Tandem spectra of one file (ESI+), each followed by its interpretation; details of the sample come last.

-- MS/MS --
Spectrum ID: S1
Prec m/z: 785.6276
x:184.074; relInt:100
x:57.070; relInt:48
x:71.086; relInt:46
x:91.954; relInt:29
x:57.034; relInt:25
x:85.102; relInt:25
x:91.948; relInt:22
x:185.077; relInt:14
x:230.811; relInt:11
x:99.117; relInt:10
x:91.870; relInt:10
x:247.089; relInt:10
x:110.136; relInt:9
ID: Small ions: 99.117 C7H15+, 85.102 C6H13+, 71.086 C5H11+, 57.070 C4H9+, 57.034 C3H5O+. tR 948 s. Collision energy 27.5.

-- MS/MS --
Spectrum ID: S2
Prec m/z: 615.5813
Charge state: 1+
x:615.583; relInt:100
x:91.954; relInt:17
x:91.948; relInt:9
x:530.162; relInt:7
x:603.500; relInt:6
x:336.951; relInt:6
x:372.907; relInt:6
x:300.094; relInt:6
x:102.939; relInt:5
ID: Ion formula C38H76N2NaO2+; adduct and structure open. This ion alone may not settle the call. tR 948 s. Collision energy 27.5.

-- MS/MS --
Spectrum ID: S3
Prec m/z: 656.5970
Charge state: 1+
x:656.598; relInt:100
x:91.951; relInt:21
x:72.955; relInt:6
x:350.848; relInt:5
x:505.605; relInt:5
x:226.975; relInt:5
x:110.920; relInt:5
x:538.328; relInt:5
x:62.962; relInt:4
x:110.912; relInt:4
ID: Likely inorganic or metal-containing ion. Estimated probability 0.65. tR 950 s. Collision energy 27.5.

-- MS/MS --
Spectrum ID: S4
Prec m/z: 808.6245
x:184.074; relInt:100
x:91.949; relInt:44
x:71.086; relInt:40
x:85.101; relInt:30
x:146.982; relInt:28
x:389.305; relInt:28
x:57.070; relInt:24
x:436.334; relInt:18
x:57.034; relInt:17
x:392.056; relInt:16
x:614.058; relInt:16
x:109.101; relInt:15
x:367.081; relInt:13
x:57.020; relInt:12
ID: Tentative composition C47H87NO7P+. This spectrum alone may not be enough to confirm it. Estimated probability 0.51. tR 950 s. Collision energy 27.5.
Fragment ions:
- 57.034 C3H5O+
- 57.070 C4H9+
- 71.086 C5H11+
- 85.101 C6H13+
- 109.101 C8H13+
- 184.074 C5H15NO4P+
- 389.305 C25H41O3+

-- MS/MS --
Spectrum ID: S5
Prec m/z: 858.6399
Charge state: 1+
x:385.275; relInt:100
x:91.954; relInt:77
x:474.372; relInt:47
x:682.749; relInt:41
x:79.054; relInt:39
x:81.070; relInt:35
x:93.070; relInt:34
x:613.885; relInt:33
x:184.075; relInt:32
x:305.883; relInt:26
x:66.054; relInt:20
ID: Tentative composition C51H89NO7P+. Class: Glycerophospholipids. Estimated probability 0.72. tR 950 s. Collision energy 27.5.
Fragment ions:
- 79.054 C6H7+
- 81.070 C6H9+
- 93.070 C7H9+
- 184.075 C5H15NO4P+

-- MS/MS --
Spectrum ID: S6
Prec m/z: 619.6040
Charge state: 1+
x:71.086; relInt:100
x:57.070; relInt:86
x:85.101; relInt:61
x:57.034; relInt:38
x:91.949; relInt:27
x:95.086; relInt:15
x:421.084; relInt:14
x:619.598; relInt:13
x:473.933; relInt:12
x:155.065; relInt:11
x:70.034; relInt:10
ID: Candidate ion formulas, none certain: C41H79O3+ (66% of fragment height). The first would be C41H78O3 as [M+H]+. Under C41H79O3+: fragment formulas: 95.086 C7H11+, 85.101 C6H13+, 71.086 C5H11+, 57.070 C4H9+, 57.034 C3H5O+. tR 952 s. Collision energy 27.5.

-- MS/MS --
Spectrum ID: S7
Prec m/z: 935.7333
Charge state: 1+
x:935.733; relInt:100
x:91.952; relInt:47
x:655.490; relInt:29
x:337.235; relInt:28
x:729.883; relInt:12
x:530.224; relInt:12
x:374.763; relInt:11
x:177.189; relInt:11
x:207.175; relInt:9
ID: Tentative composition C57H100NaO8+. A better scan would help confirm this. tR 953 s. Collision energy 27.5.

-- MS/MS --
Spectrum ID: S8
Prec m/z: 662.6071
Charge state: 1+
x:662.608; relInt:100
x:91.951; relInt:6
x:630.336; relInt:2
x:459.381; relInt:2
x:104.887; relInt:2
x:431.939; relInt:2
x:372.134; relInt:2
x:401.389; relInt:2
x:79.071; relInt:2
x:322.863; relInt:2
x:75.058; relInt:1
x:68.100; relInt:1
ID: Ion formula C40H81NNaO4+; adduct and structure open. This ion alone may not settle the call. tR 953 s. Collision energy 27.5.

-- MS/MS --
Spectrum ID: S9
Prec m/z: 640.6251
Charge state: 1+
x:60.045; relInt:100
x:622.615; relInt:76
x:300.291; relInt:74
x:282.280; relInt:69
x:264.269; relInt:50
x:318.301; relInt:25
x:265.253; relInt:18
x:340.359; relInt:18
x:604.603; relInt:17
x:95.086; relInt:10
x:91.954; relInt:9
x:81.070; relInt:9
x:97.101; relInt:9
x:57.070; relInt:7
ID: A weak lead: Cer 40:0;O3, C40H81NO4, [M+H]+. Estimated probability 0.61. tR 953 s. Collision energy 27.5.
Fragment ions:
- 57.070 C4H9+
- 60.045 C2H6NO+
- 81.070 C6H9+
- 95.086 C7H11+
- 97.101 C7H13+
- 264.269 C18H34N+
- 265.253 C18H33O+
- 282.280 C18H36NO+
- 300.291 C18H38NO2+
- 318.301 C18H40NO3+
- 340.359 C22H46NO+
- 604.603 C40H78NO2+ (loss of 2 H2O)
- 622.615 C40H80NO3+ (loss of H2O)

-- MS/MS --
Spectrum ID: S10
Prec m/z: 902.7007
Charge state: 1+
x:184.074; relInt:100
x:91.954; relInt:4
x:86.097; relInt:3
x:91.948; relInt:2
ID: C54H97NO7P+; most likely C54H96NO7P as [M+H]+. No structure assigned. Estimated probability 0.82. tR 955 s. Collision energy 27.5.
Fragment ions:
- 184.074 C5H15NO4P+

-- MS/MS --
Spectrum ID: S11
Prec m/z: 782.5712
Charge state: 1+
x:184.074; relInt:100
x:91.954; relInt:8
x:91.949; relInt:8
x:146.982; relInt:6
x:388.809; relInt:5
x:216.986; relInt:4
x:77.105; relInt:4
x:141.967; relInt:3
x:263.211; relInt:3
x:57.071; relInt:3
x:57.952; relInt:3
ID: C44H81NO8P+; most likely C44H80NO8P as [M+H]+. No structure assigned. Class: Glycerophospholipids. Estimated probability 0.80. tR 955 s. Collision energy 27.5.
Fragment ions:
- 184.074 C5H15NO4P+

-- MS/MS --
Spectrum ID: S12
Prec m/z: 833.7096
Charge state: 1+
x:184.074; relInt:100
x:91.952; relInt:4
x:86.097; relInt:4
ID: Probably SM 42:0;O3, C47H97N2O7P, as [M+H]+. A better scan would help confirm this. Estimated probability 0.78. tR 959 s. Collision energy 27.5.
Fragment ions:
- 184.074 C5H15NO4P+

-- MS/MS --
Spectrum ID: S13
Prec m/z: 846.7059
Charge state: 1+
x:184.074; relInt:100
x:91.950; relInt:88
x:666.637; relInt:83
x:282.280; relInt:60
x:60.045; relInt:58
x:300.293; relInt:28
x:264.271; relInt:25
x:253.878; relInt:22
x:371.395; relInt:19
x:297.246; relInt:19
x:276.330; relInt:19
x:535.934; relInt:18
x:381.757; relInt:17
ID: Likely siloxane background ion. A better scan would help confirm this. Estimated probability 0.93. tR 959 s. Collision energy 27.5.

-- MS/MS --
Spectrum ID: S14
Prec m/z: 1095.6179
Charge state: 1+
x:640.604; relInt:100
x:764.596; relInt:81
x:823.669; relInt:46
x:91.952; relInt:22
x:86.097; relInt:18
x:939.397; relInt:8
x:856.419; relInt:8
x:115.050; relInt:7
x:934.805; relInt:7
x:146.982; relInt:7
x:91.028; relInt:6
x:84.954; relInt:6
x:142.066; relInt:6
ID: Small ions: 142.066 C10H8N+, 115.050 C4H7N2O2+, 86.097 C5H12N+. tR 959 s. Collision energy 27.5.

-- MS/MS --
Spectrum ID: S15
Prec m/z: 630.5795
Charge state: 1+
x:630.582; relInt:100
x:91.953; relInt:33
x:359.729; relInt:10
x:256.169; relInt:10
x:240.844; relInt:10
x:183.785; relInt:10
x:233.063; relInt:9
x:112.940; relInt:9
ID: Likely inorganic or metal-containing ion. Estimated probability 0.65. tR 960 s. Collision energy 27.5.

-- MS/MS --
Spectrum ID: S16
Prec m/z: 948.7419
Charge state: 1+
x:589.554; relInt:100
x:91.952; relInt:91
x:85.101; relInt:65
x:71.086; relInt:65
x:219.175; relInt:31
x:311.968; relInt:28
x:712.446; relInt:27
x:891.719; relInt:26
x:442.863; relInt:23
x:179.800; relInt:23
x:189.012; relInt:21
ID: Small ions: 85.101 C6H13+, 71.086 C5H11+. tR 962 s. Collision energy 27.5.

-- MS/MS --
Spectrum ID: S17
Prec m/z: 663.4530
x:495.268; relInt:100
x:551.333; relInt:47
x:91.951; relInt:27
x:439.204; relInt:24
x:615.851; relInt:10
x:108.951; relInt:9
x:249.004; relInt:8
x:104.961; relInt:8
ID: Likely Tris(2,4-di-tert-butylphenyl)phosphate, CC(C)(C)c1ccc(OP(=O)(Oc2ccc(C(C)(C)C)cc2C(C)(C)C)Oc2ccc(C(C)(C)C)cc2C(C)(C)C)c(C(C)(C)C)c1 (C42H63O4P, [M+H]+). Estimated probability 0.76. tR 963 s. Collision energy 27.5.
Ranked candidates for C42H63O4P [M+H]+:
- Tris(2,4-di-tert-butylphenyl)phosphate, CC(C)(C)c1ccc(OP(=O)(Oc2ccc(C(C)(C)C)cc2C(C)(C)C)Oc2ccc(C(C)(C)C)cc2C(C)(C)C)c(C(C)(C)C)c1, p=0.76
- tris(3,5-ditert-butylphenyl) phosphate, CC(C)(C)c1cc(OP(=O)(Oc2cc(C(C)(C)C)cc(C(C)(C)C)c2)Oc2cc(C(C)(C)C)cc(C(C)(C)C)c2)cc(C(C)(C)C)c1, p=0.04
- none of these, p=0.20
Fragment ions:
- 439.204 C26H32O4P+
- 495.268 C30H40O4P+
- 551.333 C34H48O4P+

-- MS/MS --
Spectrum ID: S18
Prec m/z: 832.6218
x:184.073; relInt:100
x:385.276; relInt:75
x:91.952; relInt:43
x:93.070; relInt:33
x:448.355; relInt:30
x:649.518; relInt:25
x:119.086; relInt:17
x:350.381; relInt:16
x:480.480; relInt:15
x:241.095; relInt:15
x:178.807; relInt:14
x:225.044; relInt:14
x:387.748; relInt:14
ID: Tentative composition C49H87NO7P+. Class: Glycerophospholipids. Estimated probability 0.80. tR 964 s. Collision energy 27.5.
Fragment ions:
- 93.070 C7H9+
- 119.086 C9H11+
- 184.073 C5H15NO4P+
- 225.044 C13H7NO3+•
- 350.381 C24H48N+
- 385.276 C25H37O3+
- 480.480 C31H62NO2+

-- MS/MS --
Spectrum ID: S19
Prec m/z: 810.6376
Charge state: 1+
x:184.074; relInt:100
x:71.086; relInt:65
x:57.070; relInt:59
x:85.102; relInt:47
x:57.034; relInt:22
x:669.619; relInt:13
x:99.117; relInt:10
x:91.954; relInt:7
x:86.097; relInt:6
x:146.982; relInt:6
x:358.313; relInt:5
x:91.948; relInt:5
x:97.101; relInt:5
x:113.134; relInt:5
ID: Tentative composition C47H89NO7P+. Class: Glycerophospholipids. Estimated probability 0.72. tR 968 s. Collision energy 27.5.
Fragment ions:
- 57.034 C3H5O+
- 57.070 C4H9+
- 71.086 C5H11+
- 85.102 C6H13+
- 86.097 C5H12N+
- 97.101 C7H13+
- 99.117 C7H15+
- 113.134 C8H17+
- 184.074 C5H15NO4P+
- 358.313 C24H40NO+
- 669.619 C45H81O3+

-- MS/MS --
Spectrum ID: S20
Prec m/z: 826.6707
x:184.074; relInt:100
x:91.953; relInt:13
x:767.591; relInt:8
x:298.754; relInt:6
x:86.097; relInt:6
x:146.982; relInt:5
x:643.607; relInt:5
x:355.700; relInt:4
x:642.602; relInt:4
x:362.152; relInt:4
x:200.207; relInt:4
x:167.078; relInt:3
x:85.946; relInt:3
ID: C48H93NO7P+; most likely C48H92NO7P as [M+H]+. No structure assigned. Class: Glycerophospholipids. A better scan would help confirm this. Estimated probability 0.81. tR 971 s. Collision energy 27.5.
Fragment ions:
- 86.097 C5H12N+
- 184.074 C5H15NO4P+

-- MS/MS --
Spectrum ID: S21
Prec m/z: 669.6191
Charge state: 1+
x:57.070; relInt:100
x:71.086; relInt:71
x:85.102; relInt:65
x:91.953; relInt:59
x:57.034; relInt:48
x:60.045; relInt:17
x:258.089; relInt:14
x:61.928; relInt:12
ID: Small ions: 85.102 C6H13+, 71.086 C5H11+, 60.045 C2H6NO+, 57.070 C4H9+, 57.034 C3H5O+. tR 971 s. Collision energy 27.5.

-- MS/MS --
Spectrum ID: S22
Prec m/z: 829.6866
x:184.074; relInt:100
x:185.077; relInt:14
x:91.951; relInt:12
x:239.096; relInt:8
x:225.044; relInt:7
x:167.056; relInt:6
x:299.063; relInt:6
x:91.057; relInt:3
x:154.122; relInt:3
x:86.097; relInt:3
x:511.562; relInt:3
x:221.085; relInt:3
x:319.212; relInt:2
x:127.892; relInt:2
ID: Probably PC O-40:2, C48H94NO7P, as [M+H]+. What was isolated is the M+1 isotope of that ion. Estimated probability 0.79. tR 972 s. Collision energy 27.5.

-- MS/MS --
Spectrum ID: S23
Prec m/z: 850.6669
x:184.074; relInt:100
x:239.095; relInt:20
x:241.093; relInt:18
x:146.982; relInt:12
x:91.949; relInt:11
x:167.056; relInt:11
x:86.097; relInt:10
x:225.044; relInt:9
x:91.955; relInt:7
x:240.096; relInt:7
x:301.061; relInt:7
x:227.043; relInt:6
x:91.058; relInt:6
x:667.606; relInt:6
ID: C50H93NO7P+; most likely C50H92NO7P as [M+H]+. No structure assigned. Class: Glycerophospholipids. Estimated probability 0.74. The spectrum may be mixed. tR 972 s. Collision energy 27.5.
Fragment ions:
- 86.097 C5H12N+
- 184.074 C5H15NO4P+
- 239.095 C15H13NO2+•
- 301.061 C16H14O4P+
- 667.606 C45H79O3+

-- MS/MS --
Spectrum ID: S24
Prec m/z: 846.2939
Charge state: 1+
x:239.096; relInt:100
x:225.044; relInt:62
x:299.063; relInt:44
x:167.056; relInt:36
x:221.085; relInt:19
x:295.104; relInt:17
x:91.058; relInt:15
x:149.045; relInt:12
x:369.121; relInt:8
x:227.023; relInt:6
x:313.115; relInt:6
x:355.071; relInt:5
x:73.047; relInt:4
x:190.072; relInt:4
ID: Likely siloxane background ion. Estimated probability 0.95. tR 972 s. Collision energy 27.5.

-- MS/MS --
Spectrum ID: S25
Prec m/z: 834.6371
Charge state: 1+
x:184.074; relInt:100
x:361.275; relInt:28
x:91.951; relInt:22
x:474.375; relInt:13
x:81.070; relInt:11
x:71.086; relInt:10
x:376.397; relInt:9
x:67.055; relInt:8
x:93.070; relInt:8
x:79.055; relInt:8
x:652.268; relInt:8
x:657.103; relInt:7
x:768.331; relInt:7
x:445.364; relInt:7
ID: Tentative composition C49H89NO7P+. A better scan would help confirm this. Estimated probability 0.72. tR 975 s. Collision energy 27.5.
Fragment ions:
- 67.055 C5H7+
- 71.086 C5H11+
- 79.055 C6H7+
- 81.070 C6H9+
- 93.070 C7H9+
- 184.074 C5H15NO4P+
- 361.275 C23H37O3+
- 376.397 C26H50N+
- 474.375 C26H53NO4P+

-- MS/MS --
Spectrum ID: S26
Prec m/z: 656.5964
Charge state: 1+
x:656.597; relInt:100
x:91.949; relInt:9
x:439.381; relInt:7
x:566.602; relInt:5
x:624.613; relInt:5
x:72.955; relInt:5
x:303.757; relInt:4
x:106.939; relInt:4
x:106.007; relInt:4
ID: Likely inorganic or metal-containing ion. Estimated probability 0.65. tR 975 s. Collision energy 27.5.

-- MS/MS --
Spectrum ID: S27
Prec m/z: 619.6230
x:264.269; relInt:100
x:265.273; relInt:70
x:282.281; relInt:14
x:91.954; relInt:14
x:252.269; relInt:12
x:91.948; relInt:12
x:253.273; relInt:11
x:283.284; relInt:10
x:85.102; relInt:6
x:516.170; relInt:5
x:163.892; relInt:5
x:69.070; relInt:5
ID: [M+H-H2O]+ of Cer 41:1;O2, C41H81NO3. What was isolated is the M+1 isotope of that ion. Estimated probability 0.92. The spectrum may be mixed. tR 975 s. Collision energy 27.5.

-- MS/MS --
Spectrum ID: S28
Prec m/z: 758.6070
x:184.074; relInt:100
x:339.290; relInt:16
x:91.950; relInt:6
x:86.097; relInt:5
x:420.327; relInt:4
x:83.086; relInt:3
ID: Tentative composition C43H85NO7P+. The spectrum may be mixed. tR 975 s. Collision energy 27.5.
Fragment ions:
- 86.097 C5H12N+
- 184.074 C5H15NO4P+
- 339.290 C21H39O3+

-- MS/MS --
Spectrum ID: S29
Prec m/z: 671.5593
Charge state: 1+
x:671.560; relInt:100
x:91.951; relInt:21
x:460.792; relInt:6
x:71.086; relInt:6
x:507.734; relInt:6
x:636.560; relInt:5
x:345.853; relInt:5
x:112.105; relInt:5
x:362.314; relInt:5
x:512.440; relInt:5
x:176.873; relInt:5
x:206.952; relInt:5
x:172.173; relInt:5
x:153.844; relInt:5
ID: Likely inorganic or metal-containing ion. Estimated probability 0.65. tR 977 s. Collision energy 27.5.

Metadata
Source: Mus musculus
Acquired on: Thermo Q Exactive Orbitrap
Medium: control diet
Material: blood plasma
Treatment: vehicle
Sample metadata: sample source: Plasma; chromatography: Reversed phase; Thermo Acclaim C30 (150 x 2.1mm,3um); diet: ctrl
Data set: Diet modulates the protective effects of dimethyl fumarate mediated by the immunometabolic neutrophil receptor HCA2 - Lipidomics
